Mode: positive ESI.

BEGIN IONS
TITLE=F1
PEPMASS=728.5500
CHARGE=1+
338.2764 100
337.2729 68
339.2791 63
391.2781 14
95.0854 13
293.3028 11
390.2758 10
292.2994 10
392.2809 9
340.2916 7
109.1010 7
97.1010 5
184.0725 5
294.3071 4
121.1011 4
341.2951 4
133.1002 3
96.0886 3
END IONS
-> Fragments with one fitting formula: 109.1010 C8H13+, 95.0854 C7H11+. No confident formula. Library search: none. Retention 3420 s.

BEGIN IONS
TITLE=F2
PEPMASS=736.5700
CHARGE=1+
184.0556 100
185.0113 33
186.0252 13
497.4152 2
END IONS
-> Tentative composition C43H78NO8+. This scan alone may not settle the call. Much of the strong signal is not assigned to this ion. Retention 3368 s.

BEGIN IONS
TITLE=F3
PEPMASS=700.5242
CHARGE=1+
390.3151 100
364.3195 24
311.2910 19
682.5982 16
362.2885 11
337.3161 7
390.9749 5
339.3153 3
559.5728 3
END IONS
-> Composition C39H75NO7P+; not identified further. This scan alone may not settle the call. Retention 3394 s.

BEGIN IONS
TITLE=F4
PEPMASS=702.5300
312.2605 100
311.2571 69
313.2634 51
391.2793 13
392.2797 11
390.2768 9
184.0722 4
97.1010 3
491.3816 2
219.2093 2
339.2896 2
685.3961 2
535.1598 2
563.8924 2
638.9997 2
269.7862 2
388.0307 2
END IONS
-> Tentative composition C39H75NO7P+. What was isolated is the M+2 isotope of that ion. (p = 0.59). Retention 3372 s.

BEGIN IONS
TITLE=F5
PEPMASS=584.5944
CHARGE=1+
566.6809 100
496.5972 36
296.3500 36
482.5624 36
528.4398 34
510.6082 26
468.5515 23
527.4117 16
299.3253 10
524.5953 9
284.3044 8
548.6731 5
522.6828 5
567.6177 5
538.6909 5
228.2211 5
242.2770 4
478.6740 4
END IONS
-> Likely inorganic or metal-containing ion. (p = 0.65). Retention 3445 s.

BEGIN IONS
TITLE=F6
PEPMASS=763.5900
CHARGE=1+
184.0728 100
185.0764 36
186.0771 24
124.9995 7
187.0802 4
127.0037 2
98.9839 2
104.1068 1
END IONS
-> Tentative composition C41H84N2O8P+. (p = 0.68). Retention 3426 s.
Peak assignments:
  124.9995 = C2H6O4P+
  184.0728 = C5H15NO4P+

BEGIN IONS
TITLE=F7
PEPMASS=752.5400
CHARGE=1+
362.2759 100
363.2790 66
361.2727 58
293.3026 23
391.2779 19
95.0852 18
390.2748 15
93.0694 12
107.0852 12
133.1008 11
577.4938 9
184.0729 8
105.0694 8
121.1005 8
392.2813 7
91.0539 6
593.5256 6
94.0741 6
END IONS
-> Fragments with one fitting formula: 133.1008 C10H13+, 121.1005 C9H13+, 107.0852 C8H11+, 105.0694 C8H9+, 95.0852 C7H11+, 93.0694 C7H9+, 91.0539 C7H7+. No confident formula. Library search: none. Retention 3432 s.

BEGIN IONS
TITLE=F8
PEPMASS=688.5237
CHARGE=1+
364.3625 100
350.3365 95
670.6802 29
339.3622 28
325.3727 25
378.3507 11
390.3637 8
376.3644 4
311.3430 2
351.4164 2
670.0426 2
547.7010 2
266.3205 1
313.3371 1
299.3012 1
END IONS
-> Composition C38H75NO7P+; not identified further. This scan alone may not settle the call. Much of the strong signal is not assigned to this ion. Retention 3437 s.

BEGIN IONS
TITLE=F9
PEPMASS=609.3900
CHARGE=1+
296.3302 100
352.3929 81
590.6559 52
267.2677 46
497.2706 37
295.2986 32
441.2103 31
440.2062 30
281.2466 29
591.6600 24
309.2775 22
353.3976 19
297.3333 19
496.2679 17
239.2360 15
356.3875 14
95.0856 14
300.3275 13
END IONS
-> Fragments with one fitting formula: 95.0856 C7H11+. No confident formula. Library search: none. Retention 3322 s.

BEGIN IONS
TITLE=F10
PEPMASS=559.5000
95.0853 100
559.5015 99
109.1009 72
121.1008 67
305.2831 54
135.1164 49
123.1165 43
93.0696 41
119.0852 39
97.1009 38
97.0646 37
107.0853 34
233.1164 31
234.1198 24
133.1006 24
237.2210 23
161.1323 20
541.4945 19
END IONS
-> Fragments with one fitting formula: 161.1323 C12H17+, 135.1164 C10H15+, 133.1006 C10H13+, 123.1165 C9H15+, 121.1008 C9H13+, 119.0852 C9H11+, 109.1009 C8H13+, 107.0853 C8H11+, 97.1009 C7H13+, 95.0853 C7H11+, 93.0696 C7H9+. Candidate ion formulas, none certain: C32H67N2O5+, score 0.38. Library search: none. Retention 3376 s.

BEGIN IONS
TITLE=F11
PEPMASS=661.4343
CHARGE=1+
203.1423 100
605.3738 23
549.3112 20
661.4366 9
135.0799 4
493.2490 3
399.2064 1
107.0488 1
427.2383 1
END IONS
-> Tentative composition C42H62O4P+. (p = 0.66). Retention 3318 s.
Candidates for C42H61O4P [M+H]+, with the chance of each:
  Cc1cc(CCCOp2oc3c(C(C)(C)C)cc(C(C)(C)C)cc3c3cc(C(C)(C)C)cc(C(C)(C)C)c3o2)cc(C(C)(C)C)c1O: 0.43
  other: 0.57
Peak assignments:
  135.0799 = C9H11O+
  203.1423 = C14H19O+
  549.3112 = C34H46O4P+
  605.3738 = C38H54O4P+ (loss of C4H8)
  661.4366 = precursor

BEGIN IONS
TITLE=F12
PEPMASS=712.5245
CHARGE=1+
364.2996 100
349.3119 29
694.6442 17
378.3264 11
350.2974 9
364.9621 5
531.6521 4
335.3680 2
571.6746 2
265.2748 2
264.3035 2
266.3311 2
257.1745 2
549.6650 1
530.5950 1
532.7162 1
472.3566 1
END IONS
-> Composition C40H75NO7P+; not identified further. Class: Glycerophospholipids. This scan alone may not settle the call. (p = 0.97). Retention 3423 s.
Peak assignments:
  364.2996 = C26H38N+

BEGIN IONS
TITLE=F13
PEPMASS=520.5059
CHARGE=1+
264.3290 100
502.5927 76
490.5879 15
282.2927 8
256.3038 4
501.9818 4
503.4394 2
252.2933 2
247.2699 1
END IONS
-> Composition C34H66NO2+; not identified further. This scan alone may not settle the call. Much of the strong signal is not assigned to this ion. Retention 3409 s.

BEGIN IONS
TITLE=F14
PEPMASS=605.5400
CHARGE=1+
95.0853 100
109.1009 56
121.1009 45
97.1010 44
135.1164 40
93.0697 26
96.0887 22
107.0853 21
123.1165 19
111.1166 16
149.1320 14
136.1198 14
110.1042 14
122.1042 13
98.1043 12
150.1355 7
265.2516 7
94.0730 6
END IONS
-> Fragments with one fitting formula: 149.1320 C11H17+, 135.1164 C10H15+, 123.1165 C9H15+, 121.1009 C9H13+, 111.1166 C8H15+, 109.1009 C8H13+, 107.0853 C8H11+, 97.1010 C7H13+, 95.0853 C7H11+, 93.0697 C7H9+. Candidate ion formulas, none certain: C39H74O2P+, score 0.81. The first would be C39H73O2P as [M+H]+. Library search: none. Retention 3434 s.

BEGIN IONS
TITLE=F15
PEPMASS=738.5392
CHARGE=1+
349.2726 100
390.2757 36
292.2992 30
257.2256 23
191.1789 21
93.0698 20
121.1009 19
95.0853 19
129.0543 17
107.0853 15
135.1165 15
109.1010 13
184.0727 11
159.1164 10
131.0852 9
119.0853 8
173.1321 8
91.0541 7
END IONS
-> C42H77NO7P+; most likely C42H76NO7P as [M+H]+. No structure assigned. Class: Glycerophospholipids. (p = 0.98). Retention 3440 s.
Peak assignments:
  91.0541 = C7H7+
  93.0698 = C7H9+
  95.0853 = C7H11+
  107.0853 = C8H11+
  109.1010 = C8H13+
  119.0853 = C9H11+
  121.1009 = C9H13+
  129.0543 = C6H9O3+
  131.0852 = C10H11+
  135.1165 = C10H15+
  159.1164 = C12H15+
  173.1321 = C13H17+
  184.0727 = C5H15NO4P+
  191.1789 = C14H23+
  257.2256 = C19H29+
  292.2992 = C20H38N+
  349.2726 = C22H37O3+
  390.2757 = C20H41NO4P+

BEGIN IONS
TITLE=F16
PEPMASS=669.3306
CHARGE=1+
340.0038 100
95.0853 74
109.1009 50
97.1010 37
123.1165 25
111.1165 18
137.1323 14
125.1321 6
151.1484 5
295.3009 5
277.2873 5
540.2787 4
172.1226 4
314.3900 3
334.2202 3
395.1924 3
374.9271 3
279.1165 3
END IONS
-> Fragments with one fitting formula: 151.1484 C11H19+, 137.1323 C10H17+, 125.1321 C9H17+, 123.1165 C9H15+, 111.1165 C8H15+, 109.1009 C8H13+, 97.1010 C7H13+, 95.0853 C7H11+. No confident formula. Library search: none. Retention 3440 s.

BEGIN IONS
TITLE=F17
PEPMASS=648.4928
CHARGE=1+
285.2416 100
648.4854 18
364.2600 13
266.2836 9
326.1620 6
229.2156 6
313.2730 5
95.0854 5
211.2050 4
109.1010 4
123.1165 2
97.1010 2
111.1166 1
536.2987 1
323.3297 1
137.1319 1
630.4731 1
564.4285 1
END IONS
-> A weak lead: PE O-30:1, C35H70NO7P, [M+H]+. (p = 0.62). Retention 3325 s.
Peak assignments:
  95.0854 = C7H11+
  229.2156 = C14H29O2+
  266.2836 = C18H36N+
  285.2416 = C17H33O3+
  313.2730 = C19H37O3+
  364.2600 = C18H39NO4P+

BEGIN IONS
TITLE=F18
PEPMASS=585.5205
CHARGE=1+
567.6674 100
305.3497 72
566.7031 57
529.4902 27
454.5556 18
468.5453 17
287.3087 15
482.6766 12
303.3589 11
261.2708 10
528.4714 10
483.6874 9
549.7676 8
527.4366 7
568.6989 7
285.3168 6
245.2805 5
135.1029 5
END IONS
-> Composition C39H69O3+; not identified further. This ion alone may not settle the call. Much of the strong signal is not assigned to this ion. Retention 3429 s.

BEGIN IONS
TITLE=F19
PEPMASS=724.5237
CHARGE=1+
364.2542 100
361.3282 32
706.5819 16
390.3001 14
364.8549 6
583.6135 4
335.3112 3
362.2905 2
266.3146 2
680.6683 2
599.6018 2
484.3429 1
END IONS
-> Composition C41H75NO7P+; not identified further. This scan alone may not settle the call. Retention 3402 s.

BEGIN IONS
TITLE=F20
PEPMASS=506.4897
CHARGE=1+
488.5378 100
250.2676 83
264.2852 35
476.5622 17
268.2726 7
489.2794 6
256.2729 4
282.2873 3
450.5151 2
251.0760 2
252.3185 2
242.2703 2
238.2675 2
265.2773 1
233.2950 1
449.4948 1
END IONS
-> Composition C33H64NO2+; not identified further. This scan alone may not settle the call. Much of the strong signal is not assigned to this ion. Retention 3321 s.

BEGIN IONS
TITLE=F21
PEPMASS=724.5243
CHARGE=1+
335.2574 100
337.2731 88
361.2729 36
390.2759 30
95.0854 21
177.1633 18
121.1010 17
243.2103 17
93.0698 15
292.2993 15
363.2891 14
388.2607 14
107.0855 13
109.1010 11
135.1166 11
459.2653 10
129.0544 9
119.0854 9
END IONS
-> A weak lead: PE O-36:5, C41H74NO7P, [M+H]+. (p = 0.53). Retention 3342 s.
Peak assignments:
  93.0698 = C7H9+
  95.0854 = C7H11+
  107.0855 = C8H11+
  109.1010 = C8H13+
  119.0854 = C9H11+
  121.1010 = C9H13+
  129.0544 = C6H9O3+
  135.1166 = C10H15+
  177.1633 = C13H21+
  243.2103 = C18H27+
  292.2993 = C20H38N+
  335.2574 = C21H35O3+
  337.2731 = C21H37O3+
  361.2729 = C23H37O3+
  363.2891 = C23H39O3+

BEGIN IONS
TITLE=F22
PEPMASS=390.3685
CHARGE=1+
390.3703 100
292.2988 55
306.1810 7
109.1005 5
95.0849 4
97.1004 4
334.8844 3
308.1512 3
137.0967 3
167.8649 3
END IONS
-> Fragments with one fitting formula: 137.0967 C9H13O+, 109.1005 C8H13+, 97.1004 C7H13+, 95.0849 C7H11+. No confident formula. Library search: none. Retention 3315 s.

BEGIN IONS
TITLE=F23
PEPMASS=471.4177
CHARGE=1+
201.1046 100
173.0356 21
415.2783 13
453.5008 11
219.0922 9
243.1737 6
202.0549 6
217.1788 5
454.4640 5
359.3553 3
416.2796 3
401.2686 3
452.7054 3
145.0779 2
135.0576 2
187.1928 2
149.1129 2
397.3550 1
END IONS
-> Tentative composition C32H55O2+. This ion alone may not settle the call. Much of the strong signal is not assigned to this ion. Retention 3451 s.

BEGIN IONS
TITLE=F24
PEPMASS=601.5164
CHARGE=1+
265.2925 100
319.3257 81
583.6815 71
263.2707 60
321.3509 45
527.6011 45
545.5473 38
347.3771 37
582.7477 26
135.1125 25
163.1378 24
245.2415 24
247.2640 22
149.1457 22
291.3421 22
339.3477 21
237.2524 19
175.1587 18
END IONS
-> Tentative composition C39H69O4+. This scan alone may not settle the call. Much of the strong signal is not assigned to this ion. Retention 3318 s.

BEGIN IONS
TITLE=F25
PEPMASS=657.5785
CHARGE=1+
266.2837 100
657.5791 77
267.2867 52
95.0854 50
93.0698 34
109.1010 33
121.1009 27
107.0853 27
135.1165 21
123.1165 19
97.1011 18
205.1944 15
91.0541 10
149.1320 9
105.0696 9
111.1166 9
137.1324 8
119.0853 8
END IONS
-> Fragments with one fitting formula: 149.1320 C11H17+, 137.1324 C10H17+, 135.1165 C10H15+, 123.1165 C9H15+, 121.1009 C9H13+, 119.0853 C9H11+, 111.1166 C8H15+, 109.1010 C8H13+, 107.0853 C8H11+, 105.0696 C8H9+, 97.1011 C7H13+, 95.0854 C7H11+, 93.0698 C7H9+, 91.0541 C7H7+. No confident formula. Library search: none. Retention 3361 s.

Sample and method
Species: Homo sapiens
MS platform: LTQ Orbitrap Velos
Preparation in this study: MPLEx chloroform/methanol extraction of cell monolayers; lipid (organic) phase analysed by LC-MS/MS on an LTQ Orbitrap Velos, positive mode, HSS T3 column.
Sample metadata: material: primary human airway epithelial cells; treatment: mock infection; method: lipidomics LC-MS/MS positive mode, HSS T3 column, LTQ Orbitrap Velos; time: 0 h
Dataset: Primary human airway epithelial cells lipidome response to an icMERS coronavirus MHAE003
